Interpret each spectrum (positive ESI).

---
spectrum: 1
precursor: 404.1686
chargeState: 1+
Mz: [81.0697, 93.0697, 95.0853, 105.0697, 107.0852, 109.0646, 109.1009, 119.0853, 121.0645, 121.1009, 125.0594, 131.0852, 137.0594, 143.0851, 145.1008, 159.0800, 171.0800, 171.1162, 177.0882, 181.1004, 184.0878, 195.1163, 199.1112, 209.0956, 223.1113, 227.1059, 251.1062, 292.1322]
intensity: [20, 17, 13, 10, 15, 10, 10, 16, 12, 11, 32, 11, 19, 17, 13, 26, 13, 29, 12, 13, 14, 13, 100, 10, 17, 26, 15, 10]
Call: Best ion formula, uncertain: C21H26NO7+. A better scan would help confirm this. Retention time: 264 s.

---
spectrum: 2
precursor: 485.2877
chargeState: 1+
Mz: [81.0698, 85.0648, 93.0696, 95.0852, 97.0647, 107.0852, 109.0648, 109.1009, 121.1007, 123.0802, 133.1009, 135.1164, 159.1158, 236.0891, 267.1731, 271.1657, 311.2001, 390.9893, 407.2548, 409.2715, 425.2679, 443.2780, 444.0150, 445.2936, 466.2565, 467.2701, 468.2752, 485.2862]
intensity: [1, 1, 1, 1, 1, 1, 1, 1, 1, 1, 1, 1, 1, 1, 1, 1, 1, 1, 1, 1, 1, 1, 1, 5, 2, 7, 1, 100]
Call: Mass differences fit C2H2O to 443.2780, C2H4O2 to 425.2679. Best ion formula, uncertain: C27H42NaO6+. This ion alone may not settle the call. Retention time: 299 s.

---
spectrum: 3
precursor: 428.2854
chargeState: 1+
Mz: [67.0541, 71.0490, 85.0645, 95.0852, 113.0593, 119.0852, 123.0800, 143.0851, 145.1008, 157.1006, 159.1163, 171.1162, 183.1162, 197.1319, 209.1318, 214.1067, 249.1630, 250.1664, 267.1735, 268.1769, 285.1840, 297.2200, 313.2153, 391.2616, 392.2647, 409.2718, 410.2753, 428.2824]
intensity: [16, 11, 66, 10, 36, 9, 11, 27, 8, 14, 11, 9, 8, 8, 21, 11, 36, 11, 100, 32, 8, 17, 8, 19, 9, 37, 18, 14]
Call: Best ion formula, uncertain: C27H39O4+. What was isolated is the M+1 isotope of that ion. Retention time: 283 s.

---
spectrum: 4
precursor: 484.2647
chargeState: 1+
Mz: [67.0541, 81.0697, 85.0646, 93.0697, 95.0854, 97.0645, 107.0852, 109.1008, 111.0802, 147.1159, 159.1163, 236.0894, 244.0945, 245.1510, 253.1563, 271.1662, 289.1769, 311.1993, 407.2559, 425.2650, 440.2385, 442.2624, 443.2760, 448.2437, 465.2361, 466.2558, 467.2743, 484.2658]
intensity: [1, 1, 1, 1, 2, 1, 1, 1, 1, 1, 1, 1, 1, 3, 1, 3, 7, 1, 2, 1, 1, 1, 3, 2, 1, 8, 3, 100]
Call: Mass differences fit 2 H2O to 448.2437. Fragments: 466.2558 C26H37NNaO5+, 289.1769 C16H26NaO3+, 271.1662 C16H24NaO2+. C26H39NNaO6+; most likely C26H39NO6 as [M+Na]+. No structure assigned. Retention time: 296 s.
Ranked candidates for C26H39NO6 [M+Na]+: CC(=CC(C)C(=O)CC(O)CC1CC(=O)NC(=O)C1)C1OC(=O)CCCCC=CCCC1C: 0.11 | CC1=CCCC(C)C(O)C(C)=CC(C)C(O)C(O)CC(C)C(O)c2cc(O)cc(c2)NC1=O: 0.04 | not listed: 0.85

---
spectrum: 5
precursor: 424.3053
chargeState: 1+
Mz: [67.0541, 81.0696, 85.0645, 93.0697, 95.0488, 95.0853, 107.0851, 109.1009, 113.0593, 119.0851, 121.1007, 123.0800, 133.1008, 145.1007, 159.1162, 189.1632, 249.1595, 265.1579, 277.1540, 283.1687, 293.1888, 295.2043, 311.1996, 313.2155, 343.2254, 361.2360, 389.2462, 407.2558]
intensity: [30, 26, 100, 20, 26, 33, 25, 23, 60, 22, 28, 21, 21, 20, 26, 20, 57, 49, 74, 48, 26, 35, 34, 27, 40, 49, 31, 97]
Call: Assigned ions: 361.2360 C22H33O4+, 343.2254 C22H31O3+, 113.0593 C6H9O2+, 85.0645 C5H9O+. C24H42NO5+; most likely C24H38O5 as [M+NH4]+. No structure assigned. Retention time: 289 s.

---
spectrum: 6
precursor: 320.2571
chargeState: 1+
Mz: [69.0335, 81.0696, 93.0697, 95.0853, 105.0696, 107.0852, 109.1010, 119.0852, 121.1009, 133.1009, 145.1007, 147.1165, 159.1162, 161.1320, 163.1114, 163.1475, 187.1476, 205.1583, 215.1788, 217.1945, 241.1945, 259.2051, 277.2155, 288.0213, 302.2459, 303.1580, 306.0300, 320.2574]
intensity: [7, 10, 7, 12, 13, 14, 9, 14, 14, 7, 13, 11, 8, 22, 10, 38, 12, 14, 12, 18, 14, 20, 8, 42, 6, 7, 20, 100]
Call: Mass differences fit H2O to 302.2459. Peaks explained: 259.2051 C18H27O+, 163.1475 C12H19+, 161.1320 C12H17+. The ion is C20H34NO2+. Retention time: 296 s.

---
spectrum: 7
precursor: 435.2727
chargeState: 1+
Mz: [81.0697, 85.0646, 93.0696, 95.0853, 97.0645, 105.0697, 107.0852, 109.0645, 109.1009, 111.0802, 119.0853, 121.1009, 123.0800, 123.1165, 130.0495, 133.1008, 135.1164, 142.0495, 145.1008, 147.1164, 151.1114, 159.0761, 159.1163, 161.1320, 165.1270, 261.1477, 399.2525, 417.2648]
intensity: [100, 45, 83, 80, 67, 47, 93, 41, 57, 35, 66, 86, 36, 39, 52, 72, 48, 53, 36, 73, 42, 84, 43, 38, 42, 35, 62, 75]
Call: Mass differences fit 2 H2O to 399.2525. Small ions: 159.0761 C6H11N2O3+, 107.0852 C8H11+, 81.0697 C6H9+. Formula: undetermined. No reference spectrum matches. Retention time: 282 s.

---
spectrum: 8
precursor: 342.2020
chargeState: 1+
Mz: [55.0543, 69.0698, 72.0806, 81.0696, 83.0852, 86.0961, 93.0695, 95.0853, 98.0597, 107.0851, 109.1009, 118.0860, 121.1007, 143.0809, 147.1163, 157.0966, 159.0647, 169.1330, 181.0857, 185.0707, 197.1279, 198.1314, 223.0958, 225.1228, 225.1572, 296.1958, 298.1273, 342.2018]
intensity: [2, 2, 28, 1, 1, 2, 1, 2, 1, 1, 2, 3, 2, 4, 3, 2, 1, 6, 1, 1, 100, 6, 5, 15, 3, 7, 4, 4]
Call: Fragments: 296.1958 C15H26N3O3+, 225.1228 C11H17N2O3+, 223.0958 C12H15O4+, 197.1279 C10H17N2O2+, 169.1330 C9H17N2O+, 72.0806 C4H10N+. C16H28N3O5+; most likely C16H27N3O5 as [M+H]+. No structure assigned. Class: Carboxylic acids and derivatives. Retention time: 264 s.

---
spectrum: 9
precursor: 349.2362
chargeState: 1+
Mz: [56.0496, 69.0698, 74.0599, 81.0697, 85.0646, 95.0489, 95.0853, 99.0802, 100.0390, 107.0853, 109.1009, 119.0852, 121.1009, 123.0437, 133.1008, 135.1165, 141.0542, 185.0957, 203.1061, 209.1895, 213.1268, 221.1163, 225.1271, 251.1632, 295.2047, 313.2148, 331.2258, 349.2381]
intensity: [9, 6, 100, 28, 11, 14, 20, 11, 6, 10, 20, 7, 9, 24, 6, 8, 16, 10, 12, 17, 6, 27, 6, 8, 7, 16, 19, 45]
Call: Mass differences fit H2O to 331.2258, 2 H2O to 313.2148. Main product ions: 221.1163 C13H17O3+, 123.0437 C7H7O2+, 95.0853 C7H11+, 81.0697 C6H9+. C21H33O4+; most likely C21H32O4 as [M+H]+. No structure assigned. Retention time: 290 s.

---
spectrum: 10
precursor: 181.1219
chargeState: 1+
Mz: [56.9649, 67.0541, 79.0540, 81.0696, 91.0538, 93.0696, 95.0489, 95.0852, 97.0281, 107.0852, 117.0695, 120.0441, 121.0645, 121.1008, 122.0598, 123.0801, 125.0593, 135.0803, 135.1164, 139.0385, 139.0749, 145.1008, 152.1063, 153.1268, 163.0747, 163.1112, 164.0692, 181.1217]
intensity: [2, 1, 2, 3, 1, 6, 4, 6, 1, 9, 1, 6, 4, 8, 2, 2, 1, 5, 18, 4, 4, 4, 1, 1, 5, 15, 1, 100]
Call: Mass differences fit H2O to 163.1112, C3H6 to 139.0749, CH2O2 to 135.1164, C2H6O to 135.0803. Fragment formulas: 163.1112 C11H15O+, 135.1164 C10H15+, 107.0852 C8H11+, 95.0852 C7H11+. [M+H]+ of C11H16O2, probably Dihydroactinidiolide, CC1(C)CCCC2(C)OC(=O)C=C12. Class: Benzofurans. Retention time: 278 s.
Ranked candidates for C11H16O2 [M+H]+: Dihydroactinidiolide, CC1(C)CCCC2(C)OC(=O)C=C12: 0.80 | not listed: 0.20

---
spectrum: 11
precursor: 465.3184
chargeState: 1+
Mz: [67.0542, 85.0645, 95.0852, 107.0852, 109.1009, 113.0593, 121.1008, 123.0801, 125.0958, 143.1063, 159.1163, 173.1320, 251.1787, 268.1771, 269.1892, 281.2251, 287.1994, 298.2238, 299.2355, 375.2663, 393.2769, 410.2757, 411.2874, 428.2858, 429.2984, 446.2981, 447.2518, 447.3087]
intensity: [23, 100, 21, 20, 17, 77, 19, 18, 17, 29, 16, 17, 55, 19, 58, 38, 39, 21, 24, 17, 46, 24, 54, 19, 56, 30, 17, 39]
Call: Mass differences fit H2O to 447.3087, 2 H2O to 429.2984, 3 H2O to 411.2874. C27H45O6+; most likely C27H44O6 as [M+H]+. No structure assigned. Retention time: 267 s.

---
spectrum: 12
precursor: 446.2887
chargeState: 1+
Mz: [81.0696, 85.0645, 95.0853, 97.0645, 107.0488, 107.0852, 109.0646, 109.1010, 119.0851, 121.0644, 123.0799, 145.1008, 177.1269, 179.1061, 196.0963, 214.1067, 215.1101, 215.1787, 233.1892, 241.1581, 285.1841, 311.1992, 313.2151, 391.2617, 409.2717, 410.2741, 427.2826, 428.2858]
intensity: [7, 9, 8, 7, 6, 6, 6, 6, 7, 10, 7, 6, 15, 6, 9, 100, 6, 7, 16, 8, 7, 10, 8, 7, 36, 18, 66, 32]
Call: Best ion formula, uncertain: C26H40NO5+. This ion alone may not settle the call. Retention time: 273 s.

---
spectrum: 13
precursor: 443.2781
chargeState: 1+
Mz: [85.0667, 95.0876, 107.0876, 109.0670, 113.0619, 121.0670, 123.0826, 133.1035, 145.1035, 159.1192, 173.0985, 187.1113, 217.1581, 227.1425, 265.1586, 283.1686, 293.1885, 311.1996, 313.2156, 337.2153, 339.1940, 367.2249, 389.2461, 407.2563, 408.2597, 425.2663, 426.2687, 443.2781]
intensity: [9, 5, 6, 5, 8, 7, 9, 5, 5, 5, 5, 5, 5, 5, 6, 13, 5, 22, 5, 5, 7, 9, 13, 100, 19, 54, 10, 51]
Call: Mass differences fit 2 H2O to 407.2563, 3 H2O to 389.2461. Main product ions: 425.2663 C27H37O4+, 407.2563 C27H35O3+. C27H39O5+; most likely C27H38O5 as [M+H]+. No structure assigned. Retention time: 265 s.
Ranked candidates for C27H38O5 [M+H]+: CC1CCC2(OC1)OC1CC3C4CC=C5CC(=O)CCC5(C)C4CC(=O)C3(C)C1(O)C2C: 0.14 | not listed: 0.86

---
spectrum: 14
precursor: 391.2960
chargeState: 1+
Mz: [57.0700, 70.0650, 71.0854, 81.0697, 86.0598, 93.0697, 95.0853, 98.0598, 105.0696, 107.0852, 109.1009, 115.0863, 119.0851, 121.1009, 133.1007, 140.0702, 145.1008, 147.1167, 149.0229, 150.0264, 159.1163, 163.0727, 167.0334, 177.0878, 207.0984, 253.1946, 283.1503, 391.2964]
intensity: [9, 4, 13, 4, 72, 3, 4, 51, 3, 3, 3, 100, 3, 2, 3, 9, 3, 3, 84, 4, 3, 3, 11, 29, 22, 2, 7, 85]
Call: Fragments: 149.0229 C8H5O3+, 115.0863 C5H11N2O+, 98.0598 C5H8NO+, 86.0598 C4H8NO+. Best ion formula, uncertain: C23H39N2O3+. Retention time: 287 s.

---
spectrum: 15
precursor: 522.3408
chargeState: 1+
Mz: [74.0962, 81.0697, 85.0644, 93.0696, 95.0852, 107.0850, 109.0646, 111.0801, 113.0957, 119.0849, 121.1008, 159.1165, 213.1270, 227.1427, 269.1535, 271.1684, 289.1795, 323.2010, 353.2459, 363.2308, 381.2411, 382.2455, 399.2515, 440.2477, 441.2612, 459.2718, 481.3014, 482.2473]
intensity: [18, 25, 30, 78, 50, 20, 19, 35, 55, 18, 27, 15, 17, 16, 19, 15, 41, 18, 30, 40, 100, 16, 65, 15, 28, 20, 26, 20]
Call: Small ions: 113.0957 C7H13O+, 95.0852 C7H11+, 93.0696 C7H9+. Formula: undetermined. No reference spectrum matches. Retention time: 303 s.

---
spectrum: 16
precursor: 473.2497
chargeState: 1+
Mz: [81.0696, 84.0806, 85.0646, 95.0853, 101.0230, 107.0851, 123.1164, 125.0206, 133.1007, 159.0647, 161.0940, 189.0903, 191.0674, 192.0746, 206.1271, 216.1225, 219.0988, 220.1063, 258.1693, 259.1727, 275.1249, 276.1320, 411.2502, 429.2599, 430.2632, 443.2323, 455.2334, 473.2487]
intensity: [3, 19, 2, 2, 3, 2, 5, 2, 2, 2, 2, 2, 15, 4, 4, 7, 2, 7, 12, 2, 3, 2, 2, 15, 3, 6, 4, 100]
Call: Mass differences fit CO2 to 429.2599. Small ions: 123.1164 C9H15+, 84.0806 C5H10N+, 81.0696 C6H9+. Commonly read as 84.0806 (lysine or pipecolate immonium), though other structures fit. Formula: undetermined. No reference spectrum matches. Retention time: 270 s.

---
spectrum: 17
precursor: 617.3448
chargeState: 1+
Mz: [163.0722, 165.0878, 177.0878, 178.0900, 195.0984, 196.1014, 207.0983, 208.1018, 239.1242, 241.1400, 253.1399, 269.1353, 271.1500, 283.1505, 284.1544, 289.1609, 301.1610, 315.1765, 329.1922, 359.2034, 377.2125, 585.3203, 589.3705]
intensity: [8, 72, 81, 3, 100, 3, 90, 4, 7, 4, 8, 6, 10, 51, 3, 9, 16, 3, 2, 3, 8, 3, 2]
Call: Peaks explained: 207.0983 C8H11N6O+, 195.0984 C7H11N6O+, 177.0878 C7H9N6+. Best ion formula, uncertain: C23H45N12O8+. Retention time: 284 s.
Ranked candidates for C23H44N12O8 [M+H]+: COCN(COC)c1nc(NCNc2nc(N(COC)COC)nc(N(COC)COC)n2)nc(N(COC)COC)n1: 0.21 | not listed: 0.79

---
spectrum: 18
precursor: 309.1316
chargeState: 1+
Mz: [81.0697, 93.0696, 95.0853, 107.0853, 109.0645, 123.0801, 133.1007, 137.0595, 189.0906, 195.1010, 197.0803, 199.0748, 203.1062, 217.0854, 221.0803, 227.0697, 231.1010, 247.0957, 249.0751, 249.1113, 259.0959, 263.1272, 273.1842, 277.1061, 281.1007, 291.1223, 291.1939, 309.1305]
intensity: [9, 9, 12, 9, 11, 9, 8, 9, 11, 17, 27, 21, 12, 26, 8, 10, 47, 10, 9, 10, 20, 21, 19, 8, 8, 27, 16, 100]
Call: Mass differences fit H2O to 291.1223, CH2O2 to 263.1272, C2H4O2 to 249.1113, C6H8O6 to 133.1007. Small ions: 109.0645 C7H9O+, 95.0853 C7H11+, 81.0697 C6H9+. Candidate ion formulas, none certain: C16H21O6+ (score 0.88, explains 90%). The first would be C16H20O6 as [M+H]+. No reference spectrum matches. Retention time: 280 s.

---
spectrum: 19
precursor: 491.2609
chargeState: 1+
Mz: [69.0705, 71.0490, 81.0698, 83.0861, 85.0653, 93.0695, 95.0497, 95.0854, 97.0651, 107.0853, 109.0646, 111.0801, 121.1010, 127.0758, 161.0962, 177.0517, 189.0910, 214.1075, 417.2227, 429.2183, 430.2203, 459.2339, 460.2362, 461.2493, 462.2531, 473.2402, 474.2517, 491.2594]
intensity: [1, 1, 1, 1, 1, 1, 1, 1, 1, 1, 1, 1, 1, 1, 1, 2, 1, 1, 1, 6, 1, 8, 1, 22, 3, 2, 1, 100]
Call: Mass differences fit CH2O to 461.2493, CH4O to 459.2339. C25H40NaO8+; most likely C25H40O8 as [M+Na]+. No structure assigned. A better scan would help confirm this. Retention time: 270 s.

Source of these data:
Source: Alternaria
Mass spectrometer: Q Exactive
Study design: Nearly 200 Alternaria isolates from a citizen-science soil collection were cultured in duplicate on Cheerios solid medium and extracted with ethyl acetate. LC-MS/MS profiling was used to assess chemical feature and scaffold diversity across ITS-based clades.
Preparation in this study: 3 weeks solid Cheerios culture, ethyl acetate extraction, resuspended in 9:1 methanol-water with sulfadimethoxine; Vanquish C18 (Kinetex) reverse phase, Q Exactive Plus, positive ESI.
Material: fungal culture extract
Time: 3 weeks
Method: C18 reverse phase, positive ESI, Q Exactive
Extract: ethyl acetate
Data set: Chemical and Genetic Fungal Diversity
Tags: LCMS, ALTERNARIA
